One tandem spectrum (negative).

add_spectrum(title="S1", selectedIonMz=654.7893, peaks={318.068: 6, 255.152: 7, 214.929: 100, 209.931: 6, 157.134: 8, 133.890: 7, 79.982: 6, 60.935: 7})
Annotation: Likely inorganic or metal-containing ion. RT 24.8 min. CE 40.

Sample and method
Instrument: Thermo Q Exactive Orbitrap
Treatment: untreated
Run type: medium control
Material: DMEM with 10% fetal bovine serum
Run details: chromatography: HILIC; SeQuant ZIC-pHILIC 5um polymer, 150x2.1mm; group: NT
Data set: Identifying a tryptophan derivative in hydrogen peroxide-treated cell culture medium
